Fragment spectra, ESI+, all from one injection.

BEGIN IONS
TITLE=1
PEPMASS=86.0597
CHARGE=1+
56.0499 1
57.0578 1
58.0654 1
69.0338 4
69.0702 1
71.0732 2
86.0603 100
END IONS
Tentative composition C4H8NO+. Retention 9.7 min. Energy setting: 53.
Possible structures for C4H9NO2 [M+H-H2O]+ (probability): gamma-Aminobutyric acid, NCCCC(=O)O (30%) | none of these (70%)
Peaks: 56.0499 C3H6N+ (CH2O lost) | 58.0654 C3H8N+ (CO lost) | 69.0338 C4H5O+ (NH3 lost) | 86.0603 C4H8NO+ precursor

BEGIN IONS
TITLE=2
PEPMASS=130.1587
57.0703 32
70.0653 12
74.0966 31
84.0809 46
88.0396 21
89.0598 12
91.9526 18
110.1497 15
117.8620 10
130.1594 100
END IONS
Ion formula C8H20N+; adduct and structure open. Retention 21.3 min. Energy setting: 53.

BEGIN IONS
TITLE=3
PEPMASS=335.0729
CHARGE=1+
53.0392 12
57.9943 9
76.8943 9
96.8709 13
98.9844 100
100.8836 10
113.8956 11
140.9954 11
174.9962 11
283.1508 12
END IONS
Tentative composition C9H20O11P+. Retention 13.2 min. Energy setting: 53.
Possible structures for C9H19O11P [M+H]+ (probability): O=P(O)(O)OCC(CO)OC1OC(CO)C(O)C(O)C1O (14%) | O=P(O)(O)OCC(O)C(O)C1OC(CO)C(O)C(O)C1O (3%) | 1-galactosyl-glycerol 3-phosphate, O=P(O)(O)OCC(O)COC1OC(CO)C(O)C(O)C1O (3%) | none of these (80%)
Peaks: 53.0392 C4H5+ | 98.9844 H4O4P+ | 140.9954 C2H6O5P+ (C7H14O6 lost)

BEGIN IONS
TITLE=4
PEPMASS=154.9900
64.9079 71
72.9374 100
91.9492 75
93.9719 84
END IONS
Likely inorganic or metal-containing ion. Retention 26.6 min. Energy setting: 53.

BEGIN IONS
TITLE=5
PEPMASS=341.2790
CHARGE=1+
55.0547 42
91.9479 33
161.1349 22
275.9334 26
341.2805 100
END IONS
Tentative composition C19H37N2O3+. Retention 5.4 min. Energy setting: 53.

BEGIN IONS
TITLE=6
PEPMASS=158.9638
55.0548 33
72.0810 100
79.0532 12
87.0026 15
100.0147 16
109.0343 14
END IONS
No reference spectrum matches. Formula: undetermined. Retention 12.1 min. Energy setting: 53.

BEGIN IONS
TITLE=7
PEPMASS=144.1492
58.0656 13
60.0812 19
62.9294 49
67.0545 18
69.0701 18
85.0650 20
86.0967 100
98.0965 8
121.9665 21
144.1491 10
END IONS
Likely formula C7H17N3 ([M+H]+, ion C7H18N3+). Retention 17.3 min. Energy setting: 53.
Possible structures for C7H17N3 [M+H]+ (probability): N'-(5-aminopentyl)ethanimidamide, CC(=N)NCCCCCN (in silico) (7%) | N-(5-aminopentyl)-N'-methylmethanimidamide, CN=CNCCCCCN (4%) | none of these (89%)
Peaks: 58.0656 C3H8N+ (C4H10N2 lost) | 60.0812 C3H10N+ (C4H8N2 lost) | 67.0545 C5H7+ (C2H11N3 lost) | 69.0701 C5H9+ (C2H9N3 lost) | 86.0967 C5H12N+ (C2H6N2 lost) | 98.0965 C6H12N+ (CH6N2 lost) | 144.1491 C7H18N3+ precursor

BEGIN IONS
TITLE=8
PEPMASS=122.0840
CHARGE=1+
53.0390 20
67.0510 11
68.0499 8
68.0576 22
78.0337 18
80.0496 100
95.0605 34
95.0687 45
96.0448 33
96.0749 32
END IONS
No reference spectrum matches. Formula: undetermined. Retention 10.4 min. Energy setting: 53.

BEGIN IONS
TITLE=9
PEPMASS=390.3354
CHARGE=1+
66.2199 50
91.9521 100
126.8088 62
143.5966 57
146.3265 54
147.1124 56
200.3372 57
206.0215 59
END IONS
Ion formula C25H44NO2+; adduct and structure open. A better scan would help confirm this. Some main peaks are unassigned, so the spectrum may be mixed. Retention 33.0 min. Energy setting: 53.

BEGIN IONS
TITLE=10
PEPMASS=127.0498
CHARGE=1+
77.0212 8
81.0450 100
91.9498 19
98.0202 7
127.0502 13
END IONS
Likely formula C5H6N2O2 ([M+H]+, ion C5H7N2O2+). The spectrum may be mixed. Retention 10.7 min. Energy setting: 53.
Possible structures for C5H6N2O2 [M+H]+ (probability): 4-imidazoleacetic acid, O=C(O)Cc1cnc[nH]1 (30%) | 1-Imidazoleacetic acid, O=C(O)Cn1ccnc1 (13%) | none of these (57%)
Peaks: 81.0450 C4H5N2+ (CH2O2 lost) | 127.0502 C5H7N2O2+ precursor

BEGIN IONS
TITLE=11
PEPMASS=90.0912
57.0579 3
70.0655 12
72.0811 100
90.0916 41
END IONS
Tentatively Dimethylethanolamine, CN(C)CCO or a related isomer (C4H11NO, [M+H]+). Retention 22.5 min. Energy setting: 53.
Possible structures for C4H11NO [M+H]+ (probability): Dimethylethanolamine, CN(C)CCO (45%) | none of these (55%)
Peaks: 72.0811 C4H10N+ (H2O lost) | 90.0916 C4H12NO+ precursor

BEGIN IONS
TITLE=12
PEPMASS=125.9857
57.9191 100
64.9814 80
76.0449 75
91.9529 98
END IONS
Likely inorganic or metal-containing ion. Retention 20.7 min. Energy setting: 53.

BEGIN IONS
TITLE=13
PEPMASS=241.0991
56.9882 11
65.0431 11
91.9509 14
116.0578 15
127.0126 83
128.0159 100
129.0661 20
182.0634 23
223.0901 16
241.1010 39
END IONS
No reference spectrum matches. Formula: undetermined. Mass differences fit H2O to 223.0901. Retention 22.8 min. Energy setting: 53.

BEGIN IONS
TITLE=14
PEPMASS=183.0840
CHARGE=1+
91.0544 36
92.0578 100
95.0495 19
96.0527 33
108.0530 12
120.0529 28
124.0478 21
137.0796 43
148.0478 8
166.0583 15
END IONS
Ion formula C9H12NO3+; adduct and structure open. The selected precursor is its M+1 isotope peak. Retention 10.0 min. Energy setting: 53.

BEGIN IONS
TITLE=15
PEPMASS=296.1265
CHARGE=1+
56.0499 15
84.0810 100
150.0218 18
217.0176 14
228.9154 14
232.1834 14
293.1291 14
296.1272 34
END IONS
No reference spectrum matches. Formula: undetermined. Retention 14.5 min. Energy setting: 53.

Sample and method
Organism: Rattus norvegicus
Mass spectrometer: Thermo Q Exactive Orbitrap
Run details: treatment: vehicle (saline); health: control (group housed); material: serum; time: 3 weeks treatment; chromatography: HILIC; SeQuant ZIC-HILIC (150 x 2.1mm,5um); group: Control
Dataset: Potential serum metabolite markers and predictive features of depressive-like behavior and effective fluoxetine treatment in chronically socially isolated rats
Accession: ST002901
